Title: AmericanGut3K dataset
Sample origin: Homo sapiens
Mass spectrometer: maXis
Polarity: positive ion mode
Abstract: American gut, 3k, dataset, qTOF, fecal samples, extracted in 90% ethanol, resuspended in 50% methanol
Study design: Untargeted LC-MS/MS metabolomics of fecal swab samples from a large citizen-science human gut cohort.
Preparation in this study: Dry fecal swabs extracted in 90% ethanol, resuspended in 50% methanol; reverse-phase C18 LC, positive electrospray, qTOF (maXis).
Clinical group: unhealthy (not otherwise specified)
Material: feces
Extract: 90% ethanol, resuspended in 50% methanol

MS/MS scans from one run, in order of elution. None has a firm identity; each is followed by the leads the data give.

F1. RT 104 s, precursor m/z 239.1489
[89.059 ... 999 C4H9O2+; 122.062 ... 77; 133.085 ... 630; 154.033 ... 77; 177.113 ... 290 C8H17O4+; 195.119 ... 104; 221.139 ... 111; 221.894 ... 75; 231.939 ... 104; 239.150 ... 573 C10H23O6+ precursor]
What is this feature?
Likely pentaethylene glycol, OCCOCCOCCOCCOCCO or a close isomer (C10H22O6, [M+H]+).
Chance of each structure for C10H22O6 [M+H]+: 0.43 pentaethylene glycol, OCCOCCOCCOCCOCCO | 0.57 something else

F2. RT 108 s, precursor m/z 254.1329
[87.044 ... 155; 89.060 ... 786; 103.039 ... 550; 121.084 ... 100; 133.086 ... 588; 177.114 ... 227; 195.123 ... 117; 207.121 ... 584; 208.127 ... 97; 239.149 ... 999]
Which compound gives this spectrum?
Small ions: 87.044 C4H7O2+. No formula scored well. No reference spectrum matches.

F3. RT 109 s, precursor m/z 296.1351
[122.060 ... 94 C7H8NO+; 155.083 ... 86; 159.079 ... 89; 164.092 ... 999 C7H10N5+; 166.086 ... 172 C9H12NO2+; 174.055 ... 89 C10H8NO2+; 226.068 ... 96; 235.126 ... 99; 279.097 ... 127; 286.160 ... 86]
What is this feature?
Tentative composition C12H18N5O4+. Likely class: Purine nucleosides.
Chance of each structure for C12H17N5O4 [M+H]+: 0.34 N6,N6-Dimethyladenosine, CN(C)c1ncnc2c1ncn2C1OC(CO)C(O)C1O | 0.04 n6-ethyladenosine, CCNc1ncnc2c1ncn2C1OC(CO)C(O)C1O | 0.62 something else

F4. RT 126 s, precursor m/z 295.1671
[113.078 ... 83; 136.075 ... 999 C8H10NO+; 137.077 ... 106; 191.116 ... 129; 227.038 ... 86; 249.164 ... 139; 278.086 ... 86; 282.949 ... 86; 293.150 ... 91; 295.164 ... 308 C15H23N2O4+ precursor]
Identity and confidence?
[M+H]+ of C15H22N2O4; a weak lead is H-Tyr-Leu-OH, CC(C)CC(NC(=O)C(N)Cc1ccc(O)cc1)C(=O)O or something close to it. A better scan would help confirm this.
Chance of each structure for C15H22N2O4 [M+H]+: 0.16 H-Tyr-Leu-OH, CC(C)CC(NC(=O)C(N)Cc1ccc(O)cc1)C(=O)O | 0.04 CCCCC(NC(=O)C(N)Cc1ccc(O)cc1)C(=O)O | 0.80 something else

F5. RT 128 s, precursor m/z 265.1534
[120.080 ... 999 C8H10N+; 161.070 ... 69; 163.083 ... 74; 191.047 ... 72; 225.121 ... 74; 226.080 ... 74; 229.144 ... 79; 242.063 ... 84; 256.151 ... 110; 265.156 ... 452 C14H21N2O3+ precursor]
What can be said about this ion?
[M+H]+ of C14H20N2O3; a weak lead is Phenylalanylvaline, CC(C)C(NC(=O)C(N)Cc1ccccc1)C(=O)O or something close to it. A better scan would help confirm this.
Chance of each structure for C14H20N2O3 [M+H]+: 0.29 Phenylalanylvaline, CC(C)C(NC(=O)C(N)Cc1ccccc1)C(=O)O | 0.71 something else

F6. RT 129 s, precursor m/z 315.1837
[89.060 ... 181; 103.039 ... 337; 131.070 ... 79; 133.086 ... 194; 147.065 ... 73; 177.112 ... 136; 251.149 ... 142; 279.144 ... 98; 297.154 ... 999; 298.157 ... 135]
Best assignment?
Probably not a sample metabolite as such: magnesium adduct ion, MgC15H31O3S+.

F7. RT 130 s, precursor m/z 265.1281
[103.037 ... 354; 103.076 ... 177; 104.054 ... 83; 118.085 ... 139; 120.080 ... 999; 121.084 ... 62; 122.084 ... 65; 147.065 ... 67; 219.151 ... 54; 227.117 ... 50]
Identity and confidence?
Losses from the precursor: C6H10O5 to 103.076. Small ions: 120.080 C8H10N+, 118.085 C5H12NO2+, 103.076 C5H11O2+. Often a marker: 120.080 (phenylalanine immonium); isomers are possible. No formula scored well. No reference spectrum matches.

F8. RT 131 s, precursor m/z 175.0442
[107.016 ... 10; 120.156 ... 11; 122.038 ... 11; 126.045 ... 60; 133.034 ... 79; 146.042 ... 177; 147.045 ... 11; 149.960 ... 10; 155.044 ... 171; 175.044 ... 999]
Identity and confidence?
Losses from the precursor: C2H2O to 133.034. No formula scored well. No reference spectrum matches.

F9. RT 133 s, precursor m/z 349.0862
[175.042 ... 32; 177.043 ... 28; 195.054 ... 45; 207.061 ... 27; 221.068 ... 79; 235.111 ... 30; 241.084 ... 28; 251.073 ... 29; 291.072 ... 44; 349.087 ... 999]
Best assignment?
No formula scored well. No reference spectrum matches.

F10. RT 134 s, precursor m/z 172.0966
[83.086 ... 63 C6H11+; 98.096 ... 34 C6H12N+; 122.049 ... 18; 126.091 ... 671 C7H12NO+; 126.882 ... 27; 127.095 ... 57; 128.124 ... 20; 148.017 ... 29; 155.050 ... 17; 172.097 ... 999 C8H14NO3+ precursor]
Best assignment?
C8H14NO3+; most likely C8H13NO3 as [M+H]+. No structure assigned. A better scan would help confirm this.

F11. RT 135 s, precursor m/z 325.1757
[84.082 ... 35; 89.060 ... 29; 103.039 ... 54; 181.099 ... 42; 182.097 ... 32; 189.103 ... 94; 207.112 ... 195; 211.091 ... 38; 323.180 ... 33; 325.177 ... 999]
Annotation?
Tentative composition C16H25N2O5+. A better scan would help confirm this.

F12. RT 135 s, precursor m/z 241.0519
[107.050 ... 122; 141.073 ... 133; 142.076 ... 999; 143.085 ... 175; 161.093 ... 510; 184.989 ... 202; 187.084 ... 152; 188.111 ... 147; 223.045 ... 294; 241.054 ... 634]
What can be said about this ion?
Losses from the precursor: C4H8 to 184.989. Small ions: 143.085 C11H11+, 107.050 C7H7O+. No formula scored well. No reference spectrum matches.

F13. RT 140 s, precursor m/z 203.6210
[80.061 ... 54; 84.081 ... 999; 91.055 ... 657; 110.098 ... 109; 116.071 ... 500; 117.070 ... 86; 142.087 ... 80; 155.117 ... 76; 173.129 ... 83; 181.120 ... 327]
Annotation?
No formula scored well. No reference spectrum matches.

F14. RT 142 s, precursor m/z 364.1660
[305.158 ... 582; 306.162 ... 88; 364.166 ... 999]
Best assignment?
Ion formula C21H22N3O3+; adduct and structure open. A better scan would help confirm this.

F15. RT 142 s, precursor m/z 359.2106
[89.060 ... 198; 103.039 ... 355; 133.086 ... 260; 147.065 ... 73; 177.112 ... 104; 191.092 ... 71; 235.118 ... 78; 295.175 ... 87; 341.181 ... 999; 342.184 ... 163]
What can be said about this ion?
Probably not a sample metabolite as such: magnesium adduct ion, MgC17H35O4S+.

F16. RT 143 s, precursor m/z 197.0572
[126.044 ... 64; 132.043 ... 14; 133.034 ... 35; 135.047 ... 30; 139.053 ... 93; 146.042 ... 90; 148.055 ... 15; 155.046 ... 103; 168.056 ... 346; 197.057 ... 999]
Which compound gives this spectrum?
Tentative composition C11H10NaO2+. This ion alone may not settle the call.

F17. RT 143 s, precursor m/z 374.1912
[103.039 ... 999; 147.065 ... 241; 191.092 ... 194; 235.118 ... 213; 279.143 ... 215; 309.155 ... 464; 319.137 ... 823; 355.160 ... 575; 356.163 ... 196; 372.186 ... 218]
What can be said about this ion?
Small ions: 103.039 C4H7O3+. No formula scored well. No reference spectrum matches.

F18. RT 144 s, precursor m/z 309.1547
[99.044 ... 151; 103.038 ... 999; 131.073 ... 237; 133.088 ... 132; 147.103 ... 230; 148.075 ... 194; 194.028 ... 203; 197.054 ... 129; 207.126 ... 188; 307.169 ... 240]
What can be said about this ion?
Tentative composition C13H25O8+. A better scan would help confirm this.

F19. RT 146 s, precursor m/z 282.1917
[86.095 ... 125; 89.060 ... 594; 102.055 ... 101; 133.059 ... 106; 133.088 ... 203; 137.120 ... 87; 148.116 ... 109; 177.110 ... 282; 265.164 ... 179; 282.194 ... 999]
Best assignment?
Losses from the precursor: NH3 to 265.164. Small ions: 89.060 C4H9O2+. Often a marker: 89.060 (polyethylene glycol unit); isomers are possible. No formula scored well. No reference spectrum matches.

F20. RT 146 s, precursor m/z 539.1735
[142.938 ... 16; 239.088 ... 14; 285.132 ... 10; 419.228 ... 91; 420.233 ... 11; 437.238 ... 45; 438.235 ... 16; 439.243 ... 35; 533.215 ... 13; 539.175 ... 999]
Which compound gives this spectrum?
No formula scored well. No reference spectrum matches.

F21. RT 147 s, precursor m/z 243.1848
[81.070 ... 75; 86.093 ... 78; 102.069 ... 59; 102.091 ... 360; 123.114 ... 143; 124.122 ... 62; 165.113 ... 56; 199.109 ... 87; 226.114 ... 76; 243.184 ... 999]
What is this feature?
Small ions: 81.070 C6H9+. No formula scored well. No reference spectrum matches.

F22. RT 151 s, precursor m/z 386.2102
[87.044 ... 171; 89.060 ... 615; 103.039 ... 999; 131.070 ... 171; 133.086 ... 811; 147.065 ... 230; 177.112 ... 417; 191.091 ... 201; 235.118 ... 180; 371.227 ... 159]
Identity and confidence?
Probably not a sample metabolite as such: magnesium adduct ion, MgC13H34N2O9+.

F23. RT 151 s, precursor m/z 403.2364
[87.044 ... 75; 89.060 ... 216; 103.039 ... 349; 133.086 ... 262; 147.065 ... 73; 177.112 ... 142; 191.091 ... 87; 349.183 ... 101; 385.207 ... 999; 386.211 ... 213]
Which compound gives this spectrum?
Probably not a sample metabolite as such: magnesium adduct ion, MgC14H36N4O6Na+.

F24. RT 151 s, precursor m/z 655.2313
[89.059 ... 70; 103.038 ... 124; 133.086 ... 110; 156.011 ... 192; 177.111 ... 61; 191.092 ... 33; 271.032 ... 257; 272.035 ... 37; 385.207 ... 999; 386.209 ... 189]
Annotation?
Small ions: 103.038 C4H7O3+, 89.059 C4H9O2+. No formula scored well. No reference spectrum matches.

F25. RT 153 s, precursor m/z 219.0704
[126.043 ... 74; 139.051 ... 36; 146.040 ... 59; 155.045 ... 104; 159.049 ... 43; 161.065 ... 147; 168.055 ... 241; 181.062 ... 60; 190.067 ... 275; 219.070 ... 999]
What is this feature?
Losses from the precursor: C2H4O2 to 159.049. No formula scored well. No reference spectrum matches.

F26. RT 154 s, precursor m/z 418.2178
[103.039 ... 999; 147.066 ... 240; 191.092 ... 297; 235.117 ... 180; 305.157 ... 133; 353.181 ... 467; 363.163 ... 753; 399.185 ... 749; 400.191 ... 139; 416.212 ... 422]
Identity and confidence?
Small ions: 103.039 C4H7O3+. No formula scored well. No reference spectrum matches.

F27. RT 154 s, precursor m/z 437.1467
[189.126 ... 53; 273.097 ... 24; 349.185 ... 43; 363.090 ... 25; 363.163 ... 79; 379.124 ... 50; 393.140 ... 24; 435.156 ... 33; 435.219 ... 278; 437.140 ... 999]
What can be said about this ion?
No formula scored well. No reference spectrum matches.

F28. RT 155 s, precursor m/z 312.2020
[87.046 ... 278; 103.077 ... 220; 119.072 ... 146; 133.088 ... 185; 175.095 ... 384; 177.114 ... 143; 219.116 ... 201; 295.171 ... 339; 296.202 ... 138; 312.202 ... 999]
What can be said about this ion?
Ion formula C13H30NO7+; adduct and structure open. A better scan would help confirm this.

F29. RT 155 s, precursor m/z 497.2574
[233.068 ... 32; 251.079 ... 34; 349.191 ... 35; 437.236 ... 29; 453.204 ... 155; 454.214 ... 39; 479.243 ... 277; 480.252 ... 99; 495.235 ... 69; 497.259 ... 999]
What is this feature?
Losses from the precursor: C2H4O2 to 437.236. No formula scored well. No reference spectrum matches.

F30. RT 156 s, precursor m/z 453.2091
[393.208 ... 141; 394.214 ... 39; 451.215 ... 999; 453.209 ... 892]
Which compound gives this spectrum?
Ion formula C18H38KO10+; adduct and structure open. This ion alone may not settle the call.
